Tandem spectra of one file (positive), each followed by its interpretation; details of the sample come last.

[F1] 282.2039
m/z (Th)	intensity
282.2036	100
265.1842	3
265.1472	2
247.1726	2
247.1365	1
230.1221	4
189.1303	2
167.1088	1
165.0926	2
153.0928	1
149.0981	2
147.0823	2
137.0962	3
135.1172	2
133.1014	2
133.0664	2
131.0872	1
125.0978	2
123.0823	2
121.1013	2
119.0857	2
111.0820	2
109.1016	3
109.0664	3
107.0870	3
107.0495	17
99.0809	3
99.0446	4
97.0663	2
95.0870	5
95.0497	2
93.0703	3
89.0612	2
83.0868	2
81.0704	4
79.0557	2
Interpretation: Tentatively N,N-bis(2-hydroxyethyl)decanamide, CCCCCCCCCC(=O)N(CCO)CCO (C14H29NO3, [M+Na]+). Class: Fatty Acyls. This ion alone may not settle the call. RT 4.2 min.
Peak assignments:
- 282.2036 C14H29NNaO3+ precursor
- 137.0962 C9H13O+ (C5H16NNaO2 lost)
- 135.1172 C10H15+ (C4H14NNaO3 lost)
- 133.1014 C10H13+ (C4H16NNaO3 lost)
- 121.1013 C9H13+ (C5H16NNaO3 lost)
- 119.0857 C9H11+ (C5H18NNaO3 lost)
- 109.1016 C8H13+ (C6H16NNaO3 lost)
- 107.0495 C7H7O+ (C7H22NNaO2 lost)
- 99.0809 C6H11O+ (C8H18NNaO2 lost)
- 99.0446 C5H7O2+ (C9H22NNaO lost)
- 95.0497 C6H7O+ (C8H22NNaO2 lost)
- 93.0703 C7H9+ (C7H20NNaO3 lost)
- 81.0704 C6H9+

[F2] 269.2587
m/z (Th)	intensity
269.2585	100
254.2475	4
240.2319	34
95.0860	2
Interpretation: Ion formula probably C16H33N2O+. RT 4.4 min.
Peak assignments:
- 269.2585 C16H33N2O+ precursor
- 240.2319 C15H30NO+ (CH3N lost)
- 95.0860 C7H11+ (C9H22N2O lost)

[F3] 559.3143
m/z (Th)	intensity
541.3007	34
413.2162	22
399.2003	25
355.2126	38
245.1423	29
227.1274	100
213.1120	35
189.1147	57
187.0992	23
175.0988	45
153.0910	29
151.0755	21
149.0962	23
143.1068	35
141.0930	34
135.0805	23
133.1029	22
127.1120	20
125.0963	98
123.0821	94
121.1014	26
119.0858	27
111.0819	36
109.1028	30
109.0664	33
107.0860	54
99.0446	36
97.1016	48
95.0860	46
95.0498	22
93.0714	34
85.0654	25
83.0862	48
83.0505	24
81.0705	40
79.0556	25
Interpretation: Low-mass fragments fit 149.0962 C10H13O+, 127.1120 C8H15O+, 125.0963 C8H13O+, 121.1014 C9H13+, 119.0858 C9H11+, 107.0860 C8H11+, 99.0446 C5H7O2+, 97.1016 C7H13+, 95.0860 C7H11+, 95.0498 C6H7O+, 85.0654 C5H9O+, 83.0862 C6H11+, 81.0705 C6H9+. Formula: undetermined. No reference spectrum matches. RT 4.5 min.

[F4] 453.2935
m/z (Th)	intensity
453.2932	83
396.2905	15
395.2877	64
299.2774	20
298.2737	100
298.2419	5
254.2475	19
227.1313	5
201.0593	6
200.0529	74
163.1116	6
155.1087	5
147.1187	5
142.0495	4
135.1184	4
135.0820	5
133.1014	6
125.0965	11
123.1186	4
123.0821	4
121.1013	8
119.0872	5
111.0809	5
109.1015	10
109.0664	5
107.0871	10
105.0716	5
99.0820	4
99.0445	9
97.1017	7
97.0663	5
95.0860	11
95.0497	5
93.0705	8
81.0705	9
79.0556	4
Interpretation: Low-mass fragments fit 133.1014 C10H13+, 125.0965 C8H13O+, 121.1013 C9H13+, 111.0809 C7H11O+, 109.1015 C8H13+, 99.0445 C5H7O2+, 97.1017 C7H13+, 95.0860 C7H11+, 95.0497 C6H7O+, 93.0705 C7H9+, 81.0705 C6H9+. Formula: undetermined. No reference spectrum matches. RT 4.7 min.

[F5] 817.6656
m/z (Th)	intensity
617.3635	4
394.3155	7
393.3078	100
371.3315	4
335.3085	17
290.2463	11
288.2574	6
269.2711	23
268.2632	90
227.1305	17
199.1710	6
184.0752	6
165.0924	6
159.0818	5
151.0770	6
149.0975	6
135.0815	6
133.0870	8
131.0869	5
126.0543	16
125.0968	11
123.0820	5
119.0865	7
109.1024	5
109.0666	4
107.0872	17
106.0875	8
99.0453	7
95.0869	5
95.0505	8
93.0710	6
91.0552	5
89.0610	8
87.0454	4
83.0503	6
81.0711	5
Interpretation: Low-mass fragments fit 125.0968 C8H13O+, 91.0552 C7H7+. Formula: undetermined. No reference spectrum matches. RT 4.9 min.

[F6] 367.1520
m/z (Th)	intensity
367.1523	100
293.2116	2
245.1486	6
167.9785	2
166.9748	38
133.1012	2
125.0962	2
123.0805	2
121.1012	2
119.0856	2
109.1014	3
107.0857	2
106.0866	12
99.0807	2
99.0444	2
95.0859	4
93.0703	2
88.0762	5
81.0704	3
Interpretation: Ion formula probably C20H24NaO5+. This ion alone may not settle the call. RT 5.0 min.

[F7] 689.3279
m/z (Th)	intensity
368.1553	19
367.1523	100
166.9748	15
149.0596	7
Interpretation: Ion formula probably C40H49O10+. This ion alone may not settle the call. RT 5.0 min.

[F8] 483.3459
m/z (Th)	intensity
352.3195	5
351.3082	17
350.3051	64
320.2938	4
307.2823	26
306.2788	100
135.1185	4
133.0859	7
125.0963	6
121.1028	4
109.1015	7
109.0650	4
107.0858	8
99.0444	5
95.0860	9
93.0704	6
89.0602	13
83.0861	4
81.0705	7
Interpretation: Low-mass fragments fit 125.0963 C8H13O+, 109.1015 C8H13+, 107.0858 C8H11+, 95.0860 C7H11+, 93.0704 C7H9+, 89.0602 C4H9O2+, 81.0705 C6H9+. Formula: undetermined. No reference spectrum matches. RT 5.0 min.

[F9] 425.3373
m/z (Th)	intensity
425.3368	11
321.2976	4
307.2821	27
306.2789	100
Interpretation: Likely CCCCCC=CCC=CCCCCCCCC(=O)NCCN(CCO)CC(=O)O or a close isomer (C24H44N2O4, [M+H]+). Class: Carboxylic acids and derivatives. RT 5.1 min.
Chance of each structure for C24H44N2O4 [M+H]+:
- CCCCCC=CCC=CCCCCCCCC(=O)NCCN(CCO)CC(=O)O, p=0.75
- something else, p=0.25
Peak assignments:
- 425.3368 C24H45N2O4+ precursor
- 306.2789 C20H36NO+ (C4H9NO3 lost)

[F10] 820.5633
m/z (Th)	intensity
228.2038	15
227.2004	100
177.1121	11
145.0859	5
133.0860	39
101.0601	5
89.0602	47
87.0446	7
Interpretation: Low-mass fragments fit 89.0602 C4H9O2+, 87.0446 C4H7O2+. Often a marker: 89.0602 (polyethylene glycol unit); isomers are possible. Formula: undetermined. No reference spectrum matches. RT 5.2 min.

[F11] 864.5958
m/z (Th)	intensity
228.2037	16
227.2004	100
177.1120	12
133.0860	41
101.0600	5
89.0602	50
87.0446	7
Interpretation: Low-mass fragments fit 89.0602 C4H9O2+, 87.0446 C4H7O2+. Often a marker: 89.0602 (polyethylene glycol unit); isomers are possible. Formula: undetermined. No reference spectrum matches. RT 5.2 min.

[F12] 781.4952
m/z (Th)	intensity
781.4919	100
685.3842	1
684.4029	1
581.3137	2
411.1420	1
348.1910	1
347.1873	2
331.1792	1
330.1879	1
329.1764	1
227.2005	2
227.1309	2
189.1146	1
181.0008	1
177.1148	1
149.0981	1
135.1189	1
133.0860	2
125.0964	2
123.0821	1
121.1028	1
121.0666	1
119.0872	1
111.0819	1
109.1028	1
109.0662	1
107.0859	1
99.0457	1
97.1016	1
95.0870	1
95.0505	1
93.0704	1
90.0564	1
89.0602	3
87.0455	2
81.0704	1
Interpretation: Low-mass fragments fit 125.0964 C8H13O+, 107.0859 C8H11+, 97.1016 C7H13+, 93.0704 C7H9+, 89.0602 C4H9O2+, 81.0704 C6H9+. Often a marker: 89.0602 (polyethylene glycol unit); isomers are possible. Formula: undetermined. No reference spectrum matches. RT 5.2 min.

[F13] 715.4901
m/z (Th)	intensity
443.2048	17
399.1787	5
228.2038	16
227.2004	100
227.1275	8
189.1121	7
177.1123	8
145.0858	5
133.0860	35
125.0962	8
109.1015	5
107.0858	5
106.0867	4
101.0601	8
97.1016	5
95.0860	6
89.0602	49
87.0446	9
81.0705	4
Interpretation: Low-mass fragments fit 125.0962 C8H13O+, 109.1015 C8H13+, 101.0601 C5H9O2+, 95.0860 C7H11+, 89.0602 C4H9O2+, 87.0446 C4H7O2+. Often a marker: 89.0602 (polyethylene glycol unit); isomers are possible. Formula: undetermined. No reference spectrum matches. RT 5.3 min.

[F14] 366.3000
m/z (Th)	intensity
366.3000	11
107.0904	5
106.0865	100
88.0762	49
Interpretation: Tentatively the lipid FA 18:3 amide of diethanolamine (C22H39NO3, [M+H]+). RT 5.3 min.
Peak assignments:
- 366.3000 C22H40NO3+ precursor
- 106.0865 C4H12NO2+
- 88.0762 C4H10NO+

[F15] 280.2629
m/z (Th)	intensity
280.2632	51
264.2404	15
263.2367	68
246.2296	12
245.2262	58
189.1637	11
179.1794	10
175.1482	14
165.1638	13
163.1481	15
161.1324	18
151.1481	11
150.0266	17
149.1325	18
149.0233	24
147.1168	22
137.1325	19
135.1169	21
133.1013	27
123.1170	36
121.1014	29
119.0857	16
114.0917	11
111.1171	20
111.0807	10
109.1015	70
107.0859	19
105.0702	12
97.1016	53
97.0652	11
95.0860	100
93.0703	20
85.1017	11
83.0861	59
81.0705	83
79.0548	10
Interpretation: Likely the lipid FA 18:2 amide (C18H33NO, [M+H]+). RT 5.6 min.
Peak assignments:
- 280.2632 C18H34NO+ precursor
- 263.2367 C18H31O+ (NH3 lost)
- 245.2262 C18H29+ (H2O + NH3 lost)
- 179.1794 C13H23+ (C5H11NO lost)
- 165.1638 C12H21+ (C6H13NO lost)
- 163.1481 C12H19+ (C6H15NO lost)
- 151.1481 C11H19+ (C7H15NO lost)
- 149.1325 C11H17+ (C7H17NO lost)
- 147.1168 C11H15+ (C7H19NO lost)
- 137.1325 C10H17+ (C8H17NO lost)
- 135.1169 C10H15+ (C8H19NO lost)
- 133.1013 C10H13+ (C8H21NO lost)
- 123.1170 C9H15+ (C9H19NO lost)
- 121.1014 C9H13+ (C9H21NO lost)
- 119.0857 C9H11+ (C9H23NO lost)
- 114.0917 C6H12NO+ (C12H22 lost)
- 111.1171 C8H15+ (C10H19NO lost)
- 111.0807 C7H11O+ (C11H23N lost)
- 109.1015 C8H13+ (C10H21NO lost)
- 107.0859 C8H11+ (C10H23NO lost)
- 105.0702 C8H9+ (C10H25NO lost)
- 97.1016 C7H13+ (C11H21NO lost)
- 97.0652 C6H9O+ (C12H25N lost)
- 95.0860 C7H11+ (C11H23NO lost)
- 93.0703 C7H9+ (C11H25NO lost)
- 85.1017 C6H13+ (C12H21NO lost)
- 83.0861 C6H11+ (C12H23NO lost)
- 81.0705 C6H9+ (C12H25NO lost)
- 79.0548 C6H7+

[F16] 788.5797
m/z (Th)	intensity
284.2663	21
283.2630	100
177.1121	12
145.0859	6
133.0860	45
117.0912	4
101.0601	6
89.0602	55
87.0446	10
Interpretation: Ion formula probably C40H83O14+. The selected precursor is its M+1 isotope peak. RT 5.7 min.

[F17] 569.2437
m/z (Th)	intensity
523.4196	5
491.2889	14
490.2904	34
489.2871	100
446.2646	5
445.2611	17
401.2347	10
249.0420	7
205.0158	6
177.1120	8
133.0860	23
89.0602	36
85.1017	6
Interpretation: Precursor loses SO3 to 489.2871. Low-mass fragments fit 89.0602 C4H9O2+, 85.1017 C6H13+. Often a marker: 89.0602 (polyethylene glycol unit); isomers are possible. Formula: undetermined. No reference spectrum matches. RT 6.0 min.

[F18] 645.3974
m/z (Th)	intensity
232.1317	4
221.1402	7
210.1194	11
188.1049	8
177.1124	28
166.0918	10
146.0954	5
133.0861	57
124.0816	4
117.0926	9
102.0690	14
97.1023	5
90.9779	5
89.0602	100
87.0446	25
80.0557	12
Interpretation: Low-mass fragments fit 133.0861 C6H13O3+, 89.0602 C4H9O2+, 87.0446 C4H7O2+. Often a marker: 133.0861 (polyethylene glycol unit), 89.0602 (polyethylene glycol unit); isomers are possible. Formula: undetermined. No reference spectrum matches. RT 7.8 min.

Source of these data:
Listed for the study as a whole: Homo sapiens, environmental samples
Instrument: Orbitrap (Q-Exactive)
Preparation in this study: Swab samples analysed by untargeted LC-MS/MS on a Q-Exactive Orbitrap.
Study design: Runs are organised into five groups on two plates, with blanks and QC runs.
Material: swab
